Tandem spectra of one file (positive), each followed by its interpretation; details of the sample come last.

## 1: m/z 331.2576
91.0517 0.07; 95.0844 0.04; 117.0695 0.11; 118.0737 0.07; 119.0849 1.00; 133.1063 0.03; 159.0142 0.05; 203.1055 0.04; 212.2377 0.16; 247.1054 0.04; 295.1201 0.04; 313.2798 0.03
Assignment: Likely formula C20H36O2 ([M+Na]+, ion C20H36NaO2+). (p = 0.75). It comes off at 6.9 min.
Peaks: 119.0849 = C9H11+; 117.0695 = C9H9+

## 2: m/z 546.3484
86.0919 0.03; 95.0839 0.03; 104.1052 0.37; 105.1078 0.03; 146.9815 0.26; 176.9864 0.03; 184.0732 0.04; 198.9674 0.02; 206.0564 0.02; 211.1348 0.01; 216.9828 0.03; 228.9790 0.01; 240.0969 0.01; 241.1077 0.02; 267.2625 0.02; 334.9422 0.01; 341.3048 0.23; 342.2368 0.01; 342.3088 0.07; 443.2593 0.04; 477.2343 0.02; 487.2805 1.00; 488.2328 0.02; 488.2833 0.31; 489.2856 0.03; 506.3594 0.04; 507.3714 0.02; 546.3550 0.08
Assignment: Ion formula C26H54NNaO7P+; adduct and structure open. This scan alone may not settle the call. It comes off at 7.0 min.

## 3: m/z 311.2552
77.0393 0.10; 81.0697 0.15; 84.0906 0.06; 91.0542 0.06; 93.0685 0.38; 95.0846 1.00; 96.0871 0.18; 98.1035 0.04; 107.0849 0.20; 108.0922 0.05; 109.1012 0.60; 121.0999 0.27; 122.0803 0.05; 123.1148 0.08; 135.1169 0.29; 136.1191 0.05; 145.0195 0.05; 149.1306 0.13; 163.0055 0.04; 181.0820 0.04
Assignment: Ion formula probably C19H35O3+. This spectrum alone may not be enough to confirm it. (p = 0.60). It comes off at 7.1 min.
Peaks: 135.1169 = C10H15+; 121.0999 = C9H13+; 109.1012 = C8H13+; 107.0849 = C8H11+; 95.0846 = C7H11+; 91.0542 = C7H7+; 81.0697 = C6H9+; 77.0393 = C6H5+

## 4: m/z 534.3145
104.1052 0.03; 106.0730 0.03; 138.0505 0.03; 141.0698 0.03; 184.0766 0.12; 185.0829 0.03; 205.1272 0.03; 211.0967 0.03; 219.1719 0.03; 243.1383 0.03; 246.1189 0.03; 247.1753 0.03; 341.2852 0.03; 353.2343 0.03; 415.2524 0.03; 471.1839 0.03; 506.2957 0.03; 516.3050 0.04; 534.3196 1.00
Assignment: Ion formula C26H49NO8P+; adduct and structure open. This scan alone may not settle the call. It comes off at 6.8 min.

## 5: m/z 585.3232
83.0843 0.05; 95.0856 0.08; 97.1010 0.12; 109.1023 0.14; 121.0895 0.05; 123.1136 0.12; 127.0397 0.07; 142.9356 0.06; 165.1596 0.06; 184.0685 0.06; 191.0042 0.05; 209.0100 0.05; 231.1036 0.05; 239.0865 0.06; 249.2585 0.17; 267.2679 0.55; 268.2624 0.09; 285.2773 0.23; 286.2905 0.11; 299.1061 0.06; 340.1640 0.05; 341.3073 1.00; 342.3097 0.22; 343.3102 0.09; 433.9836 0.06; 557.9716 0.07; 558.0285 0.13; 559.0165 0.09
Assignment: Fragments with one fitting formula: 97.1010 C7H13+, 95.0856 C7H11+. Formula: undetermined. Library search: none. It comes off at 6.7 min.

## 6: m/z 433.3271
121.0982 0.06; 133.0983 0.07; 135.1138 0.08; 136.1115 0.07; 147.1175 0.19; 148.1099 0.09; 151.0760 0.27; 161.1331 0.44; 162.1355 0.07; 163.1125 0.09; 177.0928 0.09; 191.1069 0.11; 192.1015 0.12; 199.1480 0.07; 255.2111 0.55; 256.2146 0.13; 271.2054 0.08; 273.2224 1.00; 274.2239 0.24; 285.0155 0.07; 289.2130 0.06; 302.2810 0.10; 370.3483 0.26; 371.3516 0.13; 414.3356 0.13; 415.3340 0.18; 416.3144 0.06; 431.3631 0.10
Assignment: Ion formula C27H45O4+; adduct and structure open. This scan alone may not settle the call. It comes off at 6.7 min.

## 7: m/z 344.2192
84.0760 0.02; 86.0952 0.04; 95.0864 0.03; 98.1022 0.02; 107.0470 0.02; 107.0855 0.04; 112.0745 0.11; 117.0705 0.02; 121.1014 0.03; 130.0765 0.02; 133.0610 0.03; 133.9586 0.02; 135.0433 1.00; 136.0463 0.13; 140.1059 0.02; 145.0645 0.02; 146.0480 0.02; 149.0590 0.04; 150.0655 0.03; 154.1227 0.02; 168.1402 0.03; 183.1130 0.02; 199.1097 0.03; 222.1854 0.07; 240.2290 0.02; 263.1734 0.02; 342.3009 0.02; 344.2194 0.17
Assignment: Ranked ion formulas (unconfirmed): C21H30NO3+ (score 0.75, explains 50%). If right, neutral C21H29NO3, [M+H]+. Assuming C21H30NO3+: main product ions: 222.1854 C14H24NO+, 149.0590 C9H9O2+, 135.0433 C8H7O2+, 112.0745 C6H10NO+, 107.0855 C8H11+. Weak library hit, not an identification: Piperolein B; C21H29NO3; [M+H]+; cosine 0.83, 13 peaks. It comes off at 6.5 min.

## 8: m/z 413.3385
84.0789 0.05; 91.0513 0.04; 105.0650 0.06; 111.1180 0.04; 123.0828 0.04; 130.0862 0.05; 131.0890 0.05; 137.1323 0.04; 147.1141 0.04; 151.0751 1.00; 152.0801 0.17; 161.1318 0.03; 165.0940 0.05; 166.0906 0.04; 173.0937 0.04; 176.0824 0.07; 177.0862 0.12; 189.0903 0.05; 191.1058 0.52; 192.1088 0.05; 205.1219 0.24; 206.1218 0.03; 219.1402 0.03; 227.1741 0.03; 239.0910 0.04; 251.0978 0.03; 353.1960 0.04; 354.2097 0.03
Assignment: Ranked ion formulas (unconfirmed): C28H45O2+ (score 0.58, explains 47%). Assuming C28H45O2+: main product ions: 205.1219 C13H17O2+, 191.1058 C12H15O2+, 189.0903 C12H13O2+, 151.0751 C9H11O2+. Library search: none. It comes off at 6.8 min.

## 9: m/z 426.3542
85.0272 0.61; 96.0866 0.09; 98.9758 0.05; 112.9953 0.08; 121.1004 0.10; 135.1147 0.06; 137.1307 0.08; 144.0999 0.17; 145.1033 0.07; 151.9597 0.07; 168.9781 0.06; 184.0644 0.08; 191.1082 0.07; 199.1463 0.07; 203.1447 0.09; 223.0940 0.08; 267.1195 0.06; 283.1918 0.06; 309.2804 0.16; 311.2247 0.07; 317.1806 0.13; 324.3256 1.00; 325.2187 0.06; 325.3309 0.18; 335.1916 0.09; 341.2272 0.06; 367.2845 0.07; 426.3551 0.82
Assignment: Ion formula probably C25H48NO4+. (p = 0.80). It comes off at 7.0 min.
Peaks: 426.3551 = C25H48NO4+ (precursor); 367.2845 = C22H39O4+; 324.3256 = C21H42NO+; 121.1004 = C9H13+; 85.0272 = C4H5O2+

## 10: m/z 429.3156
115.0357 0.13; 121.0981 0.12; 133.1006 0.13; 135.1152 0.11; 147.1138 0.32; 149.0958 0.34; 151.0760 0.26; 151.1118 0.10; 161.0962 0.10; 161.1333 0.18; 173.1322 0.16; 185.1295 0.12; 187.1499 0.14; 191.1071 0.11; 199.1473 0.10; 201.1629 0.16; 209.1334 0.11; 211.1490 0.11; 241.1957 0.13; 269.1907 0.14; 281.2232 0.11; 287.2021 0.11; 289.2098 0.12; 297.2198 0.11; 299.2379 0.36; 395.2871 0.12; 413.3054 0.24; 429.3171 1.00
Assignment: Fragments with one fitting formula: 173.1322 C13H17+, 151.1118 C10H15O+, 149.0958 C10H13O+, 133.1006 C10H13+. Formula: undetermined. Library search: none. It comes off at 6.8 min.

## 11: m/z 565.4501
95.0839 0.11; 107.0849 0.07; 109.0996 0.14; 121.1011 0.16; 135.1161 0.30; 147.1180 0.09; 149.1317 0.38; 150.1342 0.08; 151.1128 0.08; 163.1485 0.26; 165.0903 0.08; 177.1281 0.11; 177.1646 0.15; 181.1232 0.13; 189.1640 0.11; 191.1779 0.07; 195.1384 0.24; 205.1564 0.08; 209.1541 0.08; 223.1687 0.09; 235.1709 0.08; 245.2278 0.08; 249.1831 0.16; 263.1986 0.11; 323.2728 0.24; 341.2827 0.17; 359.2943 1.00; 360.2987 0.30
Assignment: Fragments with one fitting formula: 149.1317 C11H17+, 135.1161 C10H15+, 121.1011 C9H13+, 107.0849 C8H11+. Formula: undetermined. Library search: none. It comes off at 6.7 min.

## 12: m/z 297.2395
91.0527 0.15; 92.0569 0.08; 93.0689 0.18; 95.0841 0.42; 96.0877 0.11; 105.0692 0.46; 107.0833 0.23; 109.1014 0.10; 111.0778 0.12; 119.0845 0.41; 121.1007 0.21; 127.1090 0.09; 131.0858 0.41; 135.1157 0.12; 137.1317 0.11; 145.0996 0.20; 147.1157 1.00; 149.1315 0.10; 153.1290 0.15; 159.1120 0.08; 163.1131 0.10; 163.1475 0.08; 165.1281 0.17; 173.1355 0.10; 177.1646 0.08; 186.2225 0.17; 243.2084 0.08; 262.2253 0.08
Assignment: Likely formula C18H32O3 ([M+H]+, ion C18H33O3+). (p = 0.77). It comes off at 6.8 min.
Peaks: 163.1475 = C12H19+; 149.1315 = C11H17+; 147.1157 = C11H15+; 137.1317 = C10H17+; 135.1157 = C10H15+; 131.0858 = C10H11+; 121.1007 = C9H13+; 119.0845 = C9H11+; 109.1014 = C8H13+; 105.0692 = C8H9+; 93.0689 = C7H9+

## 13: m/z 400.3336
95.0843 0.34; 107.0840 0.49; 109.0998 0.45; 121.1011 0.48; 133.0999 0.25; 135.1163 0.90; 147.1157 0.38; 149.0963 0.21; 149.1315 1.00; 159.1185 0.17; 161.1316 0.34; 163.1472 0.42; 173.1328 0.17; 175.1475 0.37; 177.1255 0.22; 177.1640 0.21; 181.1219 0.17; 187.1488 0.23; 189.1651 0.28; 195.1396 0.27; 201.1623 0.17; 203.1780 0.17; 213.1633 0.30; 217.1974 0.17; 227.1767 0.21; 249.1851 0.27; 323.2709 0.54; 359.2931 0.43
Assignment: Fragments with one fitting formula: 163.1472 C12H19+, 161.1316 C12H17+, 149.1315 C11H17+, 149.0963 C10H13O+, 147.1157 C11H15+, 135.1163 C10H15+, 133.0999 C10H13+, 121.1011 C9H13+. Formula: undetermined. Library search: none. It comes off at 6.7 min.

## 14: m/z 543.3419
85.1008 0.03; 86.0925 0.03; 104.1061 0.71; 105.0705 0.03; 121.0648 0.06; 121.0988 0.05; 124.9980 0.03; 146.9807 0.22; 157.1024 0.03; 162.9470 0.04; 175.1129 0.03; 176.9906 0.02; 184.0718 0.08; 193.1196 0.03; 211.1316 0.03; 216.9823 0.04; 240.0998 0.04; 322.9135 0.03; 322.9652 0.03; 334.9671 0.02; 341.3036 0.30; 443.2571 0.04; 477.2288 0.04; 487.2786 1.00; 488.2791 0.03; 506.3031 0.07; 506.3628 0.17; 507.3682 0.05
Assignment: Fragments with one fitting formula: 121.0648 C8H9O+, 104.1061 C5H14NO+. Commonly read as 104.1061 (choline), though other structures fit. Formula: undetermined. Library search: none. It comes off at 7.0 min.

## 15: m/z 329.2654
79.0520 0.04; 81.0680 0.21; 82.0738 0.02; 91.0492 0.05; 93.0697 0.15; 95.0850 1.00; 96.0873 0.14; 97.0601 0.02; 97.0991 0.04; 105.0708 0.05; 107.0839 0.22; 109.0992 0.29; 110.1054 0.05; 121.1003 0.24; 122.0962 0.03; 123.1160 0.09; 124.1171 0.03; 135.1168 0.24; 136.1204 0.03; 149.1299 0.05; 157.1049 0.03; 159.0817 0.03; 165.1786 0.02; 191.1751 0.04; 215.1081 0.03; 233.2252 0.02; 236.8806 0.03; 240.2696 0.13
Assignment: Ion formula probably C19H37O4+. This spectrum alone may not be enough to confirm it. (p = 0.74). It comes off at 7.1 min.
Peaks: 135.1168 = C10H15+; 123.1160 = C9H15+; 121.1003 = C9H13+; 95.0850 = C7H11+; 93.0697 = C7H9+

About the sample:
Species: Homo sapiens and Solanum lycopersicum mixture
Instrument: maXis
Material: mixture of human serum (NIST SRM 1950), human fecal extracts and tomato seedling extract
Serum percent: 25
Extract: 70/30 methanol/water, SPE Oasis HLB
Data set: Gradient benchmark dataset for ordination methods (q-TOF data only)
